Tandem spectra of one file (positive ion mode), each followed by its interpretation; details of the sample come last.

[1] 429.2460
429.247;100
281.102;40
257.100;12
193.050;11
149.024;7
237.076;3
Composition C20H38NaO8+; not identified further. This ion alone may not settle the call. Retention 9.4 min.

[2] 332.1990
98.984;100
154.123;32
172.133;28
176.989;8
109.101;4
Low-mass fragments fit 172.133 C9H18NO2+, 154.123 C9H16NO+. Retention 9.5 min.

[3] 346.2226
98.984;100
113.060;93 C6H9O2+
174.993;22
143.106;18 C8H15O2+
95.086;17 C7H11+
229.107;16 C11H17O5+ loss of C6H15NO
107.086;11 C8H11+
285.297;10
125.096;10 C8H13O+
171.101;10 C9H15O3+ loss of C8H17NO3
252.997;10
176.989;9
81.070;8 C6H9+
233.189;8 C16H25O+ loss of CH7NO5
91.054;8 C7H7+
80.948;8
167.107;7 C10H15O2+ loss of C7H17NO4
99.081;7 C6H11O+
111.080;6 C7H11O+
311.188;6
123.080;6 C8H11O+
328.300;6
250.999;6
283.170;6
109.065;6 C7H9O+
265.217;6
139.111;6 C9H15O+
109.101;6 C8H13+
Ion C17H32NO6+, likely [M+NH4]+ of C17H28O6; structure open. This scan alone may not settle the call. Confidence 0.76. Retention 9.5 min.

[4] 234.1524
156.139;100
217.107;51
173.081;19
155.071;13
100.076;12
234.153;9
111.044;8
Low-mass fragments fit 156.139 C9H18NO+, 100.076 C5H10NO+. Retention 9.5 min.

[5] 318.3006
113.060;100 C6H9O2+
318.302;25 C18H40NO3+ precursor
269.139;11
209.118;9
270.280;9 C17H36NO+ loss of CH4O2
177.091;7
181.123;7
237.112;7
241.143;6
149.096;6
163.076;6
107.086;5 C8H11+
Ion formula probably C18H40NO3+. Confidence 0.85. Retention 9.6 min.

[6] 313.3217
268.264;100 C17H34NO+ loss of C2H7N
313.322;57 C19H41N2O+ precursor
95.086;4 C7H11+
295.168;4
Tentatively N-[3-(dimethylamino)propyl]tetradecanamide, CCCCCCCCCCCCCC(=O)NCCCN(C)C or a related isomer (C19H40N2O, [M+H]+). Likely class: Fatty Acyls. Confidence 0.62. Retention 9.6 min.
Ranked candidates for C19H40N2O [M+H]+: 0.62 N-[3-(dimethylamino)propyl]tetradecanamide, CCCCCCCCCCCCCC(=O)NCCCN(C)C; 0.38 something else

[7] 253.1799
163.076;100
225.149;77 C13H21O3+ loss of C2H4
105.034;73 C7H5O+ loss of C8H20O2
153.091;43 C9H13O2+ loss of C6H12O
98.984;36
235.170;26 C15H23O2+ loss of H2O
107.086;26 C8H11+ loss of C7H14O3
121.101;25 C9H13+ loss of C6H12O3
197.117;24 C11H17O3+ loss of C4H8
95.086;22 C7H11+ loss of C8H14O3
109.101;17 C8H13+ loss of C7H12O3
119.086;15 C9H11+ loss of C6H14O3
137.096;15 C9H13O+ loss of C6H12O2
189.164;14 C14H21+ loss of CH2O2 + H2O
133.101;14 C10H13+ loss of C5H12O3
147.118;14 C11H15+ loss of C4H10O3
203.180;13
135.117;12 C10H15+ loss of C5H10O3
221.060;12
81.070;11 C6H9+ loss of C9H16O3
139.075;11 C8H11O2+ loss of C7H14O
95.049;11 C6H7O+ loss of C9H18O2
175.149;11 C13H19+ loss of C2H6O3
217.159;11 C15H21O+ loss of 2 H2O
105.070;10 C8H9+ loss of C7H16O3
235.112;10
149.133;10 C11H17+ loss of C4H8O3
109.065;10 C7H9O+ loss of C8H16O2
Ion C15H25O3+, likely [M+H]+ of C15H24O3; structure open. Confidence 0.87. Retention 9.6 min.

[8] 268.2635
268.264;100 C17H34NO+ precursor
109.101;6 C8H13+ loss of C9H21NO
95.086;6 C7H11+ loss of C10H23NO
251.164;5
83.086;4 C6H11+ loss of C11H23NO
233.154;4
233.190;4
250.189;3
93.070;3 C7H9+ loss of C10H25NO
226.252;3 C15H32N+ loss of C2H2O
121.101;3 C9H13+ loss of C8H21NO
251.200;3
81.070;3 C6H9+ loss of C11H25NO
123.117;2 C9H15+ loss of C8H19NO
148.121;2
97.101;2 C7H13+ loss of C10H21NO
133.102;2 C10H13+ loss of C7H21NO
91.054;2 C7H7+ loss of C10H27NO
107.086;2 C8H11+ loss of C9H23NO
149.132;2
85.101;2 C6H13+ loss of C11H21NO
218.198;2
110.104;2
135.116;2 C10H15+ loss of C7H19NO
190.168;1
211.206;1 C14H27O+ loss of C3H7N
163.076;1
147.116;1 C11H15+ loss of C6H19NO
Ion formula probably C17H34NO+. Confidence 0.82. Retention 9.6 min.

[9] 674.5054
117.091;100 C6H13O2+
175.133;45 C9H19O3+
115.076;27 C6H11O2+
233.175;23 C12H25O4+
101.096;7 C6H13O+
89.060;6 C4H9O2+
99.081;5 C6H11O+
228.268;4 C15H34N+
Likely PPG (11), CC(O)COC(C)COC(C)COC(C)COC(C)COC(C)COC(C)COC(C)COC(C)COC(C)COC(C)CO (C33H68O12, [M+NH4]+). Confidence 0.70. Retention 9.7 min.
Ranked candidates for C33H68O12 [M+NH4]+: 0.70 PPG (11), CC(O)COC(C)COC(C)COC(C)COC(C)COC(C)COC(C)COC(C)COC(C)COC(C)COC(C)CO; 0.30 something else

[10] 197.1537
197.154;100 C12H21O2+ precursor
165.070;37
123.080;11 C8H11O+ loss of C4H10O
95.086;10 C7H11+ loss of C5H10O2
127.075;7 C7H11O2+ loss of C5H10
153.139;7
151.148;5 C11H19+ loss of CH2O2
109.065;4 C7H9O+ loss of C5H12O
83.086;4 C6H11+ loss of C6H10O2
97.101;4 C7H13+ loss of C5H8O2
141.091;4 C8H13O2+ loss of C4H8
109.101;4 C8H13+ loss of C4H8O2
81.070;3 C6H9+ loss of C6H12O2
168.162;2
83.049;2 C5H7O+ loss of C7H14O
126.068;2
Ion C12H21O2+, likely [M+H]+ of C12H20O2; structure open. Confidence 0.93. Retention 9.7 min.
Ranked candidates for C12H20O2 [M+H]+: 0.09 3,4,5-Trimethyl-5-pentyl-5H-furan-2-one, CCCCCC1(C)OC(=O)C(C)=C1C; 0.04 2-hexyl-2,5-dimethylfuran-3-one, CCCCCCC1(C)OC(C)=CC1=O; 0.03 4-hexyl-5,5-dimethylfuran-2-one, CCCCCCC1=CC(=O)OC1(C)C; 0.84 something else

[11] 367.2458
367.247;100 C19H36NaO5+ precursor
281.259;7
133.101;6 C10H13+
149.060;6 C9H9O2+
335.184;5
183.186;5
107.085;5 C8H11+
121.101;4 C9H13+
93.070;4 C7H9+
349.321;4
80.948;4
147.117;4 C11H15+
197.200;4
119.086;4 C9H11+
95.086;3 C7H11+
159.116;3 C12H15+
83.086;3 C6H11+
151.112;3 C10H15O+
81.070;3 C6H9+
271.204;3
105.070;3 C8H9+
145.101;3 C11H13+
135.117;2 C10H15+
125.097;2 C8H13O+
221.156;2
193.124;2
232.077;2
85.065;2 C5H9O+
Ion C19H36NaO5+, likely [M+Na]+ of C19H36O5; structure open. This ion alone may not settle the call. Confidence 0.88. Retention 9.7 min.

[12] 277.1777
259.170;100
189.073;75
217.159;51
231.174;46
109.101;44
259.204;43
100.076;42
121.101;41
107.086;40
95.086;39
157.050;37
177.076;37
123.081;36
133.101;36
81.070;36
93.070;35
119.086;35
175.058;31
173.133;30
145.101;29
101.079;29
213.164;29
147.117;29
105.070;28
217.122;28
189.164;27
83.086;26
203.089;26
Low-mass fragments fit 123.081 C8H11O+, 121.101 C9H13+, 109.101 C8H13+, 107.086 C8H11+, 100.076 C5H10NO+, 95.086 C7H11+, 93.070 C7H9+, 83.086 C6H11+, 81.070 C6H9+. Retention 9.8 min.

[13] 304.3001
304.300;100 C21H38N+ precursor
91.054;42 C7H7+
212.237;26 C14H30N+ loss of C7H8
Benzododecinium, CCCCCCCCCCCC[N+](C)(C)Cc1ccccc1 or a close isomer (C21H38N, [M]+). Confidence 0.97. Retention 9.8 min.
Ranked candidates for C21H38N [M]+: 0.97 Benzododecinium, CCCCCCCCCCCC[N+](C)(C)Cc1ccccc1; 0.03 something else

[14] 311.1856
265.181;100 C16H25O3+ loss of CH2O2
209.117;91 C12H17O3+ loss of C5H10O2
221.226;83
95.086;82 C7H11+
109.101;76 C8H13+
81.070;75 C6H9+
199.060;70 C9H11O5+ loss of C8H16
121.101;57 C9H13+ loss of C8H14O5
281.260;48
107.086;45 C8H11+
237.112;44 C13H17O4+ loss of C4H10O
83.086;42 C6H11+
99.044;40 C5H7O2+
123.117;39 C9H15+ loss of C8H12O5
293.212;37
276.204;35
137.133;34 C10H17+ loss of C7H10O5
149.133;33 C11H17+ loss of C6H10O5
193.122;32 C12H17O2+ loss of C5H10O3
133.101;32 C10H13+ loss of C7H14O5
93.070;31 C7H9+
275.202;30
159.117;29 C12H15+ loss of C5H12O5
131.086;29 C10H11+ loss of C7H16O5
197.165;29
177.128;29 C12H17O+ loss of C5H10O4
147.117;27 C11H15+ loss of C6H12O5
191.107;27 C12H15O2+ loss of C5H12O3
Ion formula probably C17H27O5+. Confidence 0.74. Retention 9.8 min.

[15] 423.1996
423.199;100 C20H32NaO8+ precursor
277.217;38 C18H29O2+ loss of C2H3NaO6
165.128;10 C11H17O+
95.086;8 C7H11+
405.239;7
147.117;6 C11H15+
93.070;6 C7H9+
387.225;6
107.085;6 C8H11+
81.070;6 C6H9+
113.096;5 C7H13O+
85.102;5 C6H13+
133.102;5 C10H13+
121.101;5 C9H13+
351.254;4
259.205;4 C18H27O+ loss of C2H5NaO7
105.070;4 C8H9+
109.101;3 C8H13+
91.054;3 C7H7+
83.086;3 C6H11+
135.117;3 C10H15+
79.054;3 C6H7+
95.049;3 C6H7O+
313.192;3
119.085;3 C9H11+
193.122;3 C12H17O2+
131.086;3 C10H11+
159.117;3 C12H15+
Ion formula probably C20H32NaO8+. Confidence 0.57. Retention 9.8 min.

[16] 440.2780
277.216;100 C18H29O2+ loss of C2H14NO5P
405.240;49 C20H38O6P+ loss of H2O + NH3
387.230;25 C20H36O5P+ loss of 2 H2O + NH3
165.128;20 C11H17O+
351.254;19
95.086;17 C7H11+
107.086;14 C8H11+
119.086;13 C9H11+
113.096;13 C7H13O+
259.206;13 C18H27O+ loss of C2H16NO6P
109.101;12 C8H13+
369.264;12
313.193;11 C17H30O3P+ loss of C3H13NO4
93.070;11 C7H9+
135.117;11 C10H15+
81.070;11 C6H9+
193.123;10 C12H17O2+
147.117;10 C11H15+
121.101;10 C9H13+
295.227;9 C18H31O3+ loss of C2H12NO4P
133.102;9 C10H13+
161.132;9 C12H17+
85.101;9 C6H13+
151.112;8 C10H15O+
105.070;8 C8H9+
95.049;7 C6H7O+
83.086;7 C6H11+
149.096;7 C10H13O+
Tentatively the lipid LPE 15:0 (C20H42NO7P, [M+H]+). This scan alone may not settle the call. Confidence 0.65. Retention 9.9 min.

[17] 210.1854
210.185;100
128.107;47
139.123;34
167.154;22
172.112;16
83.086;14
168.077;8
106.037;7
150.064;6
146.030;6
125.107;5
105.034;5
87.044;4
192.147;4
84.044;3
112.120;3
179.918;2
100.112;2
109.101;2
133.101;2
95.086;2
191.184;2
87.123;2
Composition C13H24NO+; not identified further. This scan alone may not settle the call. Retention 9.9 min.

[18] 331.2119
98.984;100
155.071;65 C8H11O3+ loss of C9H20O3
214.115;40
313.218;39
183.065;37
239.127;36
137.059;25 C8H9O2+ loss of C9H22O4
109.065;25 C7H9O+
213.112;22 C11H17O4+ loss of C6H14O2
95.086;21 C7H11+
109.101;20 C8H13+
93.070;20 C7H9+
313.179;19
83.086;19 C6H11+
81.070;19 C6H9+
107.086;17 C8H11+
111.081;17 C7H11O+
111.044;16 C6H7O2+
154.095;16
219.040;15
285.186;15
135.117;15 C10H15+ loss of C7H16O6
101.060;15 C5H9O2+
159.117;14 C12H15+ loss of C5H16O6
119.086;14 C9H11+
153.128;14 C10H17O+ loss of C7H14O5
153.091;13 C9H13O2+ loss of C8H18O4
141.091;13 C8H13O2+ loss of C9H18O4
Ion C17H31O6+, likely [M+H]+ of C17H30O6; structure open. Likely class: Fatty Acyls. This scan alone may not settle the call. Confidence 0.92. Retention 9.9 min.

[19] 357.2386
325.213;100 C17H29N2O4+ loss of CH4O
255.170;40 C13H23N2O3+ loss of C5H10O2
357.241;24 C18H33N2O5+ precursor
142.086;22 C7H12NO2+
339.195;14
294.243;12
147.044;11 C9H7O2+
95.085;11 C7H11+
277.217;11
81.070;10 C6H9+
109.101;10 C8H13+
299.161;10 C14H23N2O5+ loss of C4H10
93.070;9 C7H9+
107.086;9 C8H11+
121.101;8 C9H13+
339.233;8
195.102;8 C11H15O3+ loss of C7H18N2O2
133.101;8 C10H13+
83.086;7 C6H11+
137.096;7 C9H13O+
119.086;7 C9H11+
135.080;6 C9H11O+
109.065;6 C7H9O+
178.131;6
159.117;6 C12H15+ loss of C6H18N2O5
123.081;5 C8H11O+
125.096;5 C8H13O+
149.059;5 C9H9O2+
Ion formula probably C18H33N2O5+. Confidence 0.82. Retention 9.9 min.

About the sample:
Source given for the study: environmental samples
Acquired on: Q Exactive
Material: reef water dissolved organic matter
Setting: coral reef
Study: Moorea2021 Diel PearlJam Recharge
Repository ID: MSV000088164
